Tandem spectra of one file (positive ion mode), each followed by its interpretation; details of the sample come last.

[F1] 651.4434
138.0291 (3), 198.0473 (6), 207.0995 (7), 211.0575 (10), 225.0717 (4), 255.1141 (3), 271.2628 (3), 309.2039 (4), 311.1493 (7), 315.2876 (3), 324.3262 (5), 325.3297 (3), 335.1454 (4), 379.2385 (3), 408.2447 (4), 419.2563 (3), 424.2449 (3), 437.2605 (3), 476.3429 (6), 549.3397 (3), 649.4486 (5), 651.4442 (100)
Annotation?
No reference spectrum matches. Formula: undetermined. Low-mass fragments fit 138.0291 C5H4N3O2+. tR 8.9 min.

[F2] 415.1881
95.0832 (7), 116.0526 (19, C5H10NS+), 131.0812 (4), 133.1014 (7, C10H13+), 149.1292 (6), 172.1148 (38, C9H18NS+), 173.1177 (5), 185.1283 (4), 247.2444 (4), 339.1818 (4), 361.2881 (4), 395.3645 (10), 396.3717 (5), 397.3641 (9), 413.2205 (5), 413.2653 (7), 413.3311 (6), 413.3752 (7), 415.1871 (100, C18H36N2NaOS3+ (precursor))
What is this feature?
Likely formula C18H36N2OS3 ([M+Na]+, ion C18H36N2NaOS3+). This ion alone may not settle the call. Confidence 0.79. tR 9.0 min.

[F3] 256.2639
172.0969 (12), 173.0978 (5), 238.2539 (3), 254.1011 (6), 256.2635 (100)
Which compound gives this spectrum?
Ion formula probably C16H34NO+. tR 9.1 min.

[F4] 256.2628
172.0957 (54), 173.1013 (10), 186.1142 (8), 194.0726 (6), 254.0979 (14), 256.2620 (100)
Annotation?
Ion formula probably C16H34NO+. tR 9.3 min.

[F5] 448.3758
109.0537 (4), 151.0965 (2), 159.1171 (3), 166.0825 (2), 193.1389 (3), 206.1538 (3), 274.2142 (3), 276.2327 (2), 306.2380 (2), 307.2455 (2), 317.2312 (5), 318.2398 (100, C18H33NNaO2+ loss of C8H18O), 319.2430 (20), 319.3006 (3), 332.2551 (3), 377.3184 (6), 378.3274 (2), 379.3357 (3), 429.3365 (2), 430.3669 (12, C26H49NNaO2+ loss of H2O), 431.3653 (5), 448.3754 (57, C26H51NNaO3+ (precursor))
Which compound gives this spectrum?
Likely formula C26H51NO3 ([M+Na]+, ion C26H51NNaO3+). This ion alone may not settle the call. Confidence 0.75. tR 9.4 min.

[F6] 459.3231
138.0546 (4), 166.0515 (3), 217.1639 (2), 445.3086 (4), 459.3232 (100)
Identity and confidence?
Ion formula C30H44NaO2+; adduct and structure open. This ion alone may not settle the call. tR 9.4 min.

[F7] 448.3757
105.0701 (5, C8H9+), 159.1176 (7, C12H15+), 161.1002 (5), 163.1489 (7, C12H19+), 164.1079 (5, C10H14NO+), 206.1496 (5), 225.1409 (5), 248.2024 (7), 276.2261 (7), 306.2405 (9, C17H33NNaO2+ loss of C9H18O), 317.2327 (7), 318.2399 (100, C18H33NNaO2+ loss of C8H18O), 319.2416 (16), 319.3007 (7, C22H39O+ loss of C4H12NNaO2), 320.2468 (4), 377.3174 (6), 430.3617 (19), 431.3724 (5), 446.3319 (5), 448.3760 (85, C26H51NNaO3+ (precursor))
Identity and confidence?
Likely formula C26H51NO3 ([M+Na]+, ion C26H51NNaO3+). This ion alone may not settle the call. Confidence 0.75. tR 9.4 min.

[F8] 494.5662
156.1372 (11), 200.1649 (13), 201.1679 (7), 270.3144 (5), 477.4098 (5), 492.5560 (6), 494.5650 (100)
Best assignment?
Ion formula probably C34H72N+. tR 9.6 min.

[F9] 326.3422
130.1228 (1, C7H16NO+ loss of C14H28), 144.1381 (1, C8H18NO+ loss of C13H26), 158.1535 (1, C9H20NO+ loss of C12H24), 172.1689 (1, C10H22NO+ loss of C11H22), 186.1835 (1), 256.2631 (13, C16H34NO+ loss of C5H10), 257.2657 (3), 285.2757 (1), 324.3254 (1), 326.3424 (100, C21H44NO+ (precursor))
What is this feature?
Likely formula C21H43NO ([M+H]+, ion C21H44NO+). Confidence 0.96. tR 9.6 min.
Chance of each structure for C21H43NO [M+H]+: amylamine-C16:0, CCCCCCCCCCCCCCCC(=O)NCCCCC (16%); N-(3-methylbutyl)hexadecanamide, CCCCCCCCCCCCCCCC(=O)NCCC(C)C (10%); CCCCCCCCCCCCCCCC(=O)NCC(C)CC (in silico) (6%); something else (68%)

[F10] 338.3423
102.0913 (3, C5H12NO+), 116.1079 (2), 256.2635 (66, C16H34NO+ loss of C6H10), 257.2658 (12), 258.2708 (1), 338.3421 (100, C22H44NO+ (precursor))
Identity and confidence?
Likely N-cyclohexylhexadecanamide, CCCCCCCCCCCCCCCC(=O)NC1CCCCC1 or a close isomer (C22H43NO, [M+H]+). Likely class: Fatty Acyls. Confidence 0.74. tR 9.8 min.
Chance of each structure for C22H43NO [M+H]+: N-cyclohexylhexadecanamide, CCCCCCCCCCCCCCCC(=O)NC1CCCCC1 (74%); something else (26%)

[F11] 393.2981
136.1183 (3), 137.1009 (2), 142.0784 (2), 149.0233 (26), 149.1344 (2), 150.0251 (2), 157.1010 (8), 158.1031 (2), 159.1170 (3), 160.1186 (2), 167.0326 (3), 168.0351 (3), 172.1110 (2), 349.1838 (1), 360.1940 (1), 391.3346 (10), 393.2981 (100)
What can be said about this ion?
Ion formula probably C22H42NaO4+. This scan alone may not settle the call. tR 9.9 min.

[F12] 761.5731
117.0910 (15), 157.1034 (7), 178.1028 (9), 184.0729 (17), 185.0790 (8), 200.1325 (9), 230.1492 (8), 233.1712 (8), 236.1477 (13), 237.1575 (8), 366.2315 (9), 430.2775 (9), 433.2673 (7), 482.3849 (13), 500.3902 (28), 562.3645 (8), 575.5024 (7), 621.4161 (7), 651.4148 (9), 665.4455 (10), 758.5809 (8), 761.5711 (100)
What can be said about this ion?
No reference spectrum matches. Formula: undetermined. tR 10.3 min.

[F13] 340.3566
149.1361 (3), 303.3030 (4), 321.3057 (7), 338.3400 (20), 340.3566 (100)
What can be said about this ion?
Ion formula C22H46NO+; adduct and structure open. This scan alone may not settle the call. tR 10.4 min.

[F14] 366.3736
102.0926 (1), 116.1075 (1), 130.1607 (3), 131.1653 (1), 156.1386 (1), 198.1841 (2, C12H24NO+ loss of C12H24), 226.2150 (1), 240.2256 (1), 254.2535 (1), 284.2953 (26, C18H38NO+ loss of C6H10), 285.2987 (4), 286.2932 (1), 324.3277 (1), 366.3738 (100, C24H48NO+ (precursor))
Annotation?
[M+H]+ of C24H47NO; a weak lead is N-cyclohexyloctadecanamide, CCCCCCCCCCCCCCCCCC(=O)NC1CCCCC1 or something close to it. Confidence 0.64. tR 10.7 min.
Chance of each structure for C24H47NO [M+H]+: N-cyclohexyloctadecanamide, CCCCCCCCCCCCCCCCCC(=O)NC1CCCCC1 (64%); something else (36%)

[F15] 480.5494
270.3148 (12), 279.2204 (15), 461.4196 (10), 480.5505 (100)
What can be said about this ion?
Ion formula probably C33H70N+. tR 10.7 min.

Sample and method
Source: Cyanobacteria
Mass spectrometer: maXis
Study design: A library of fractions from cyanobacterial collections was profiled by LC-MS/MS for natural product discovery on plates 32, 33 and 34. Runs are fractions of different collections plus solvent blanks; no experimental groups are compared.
Title: Cyanobacteria Plate 32 33 34
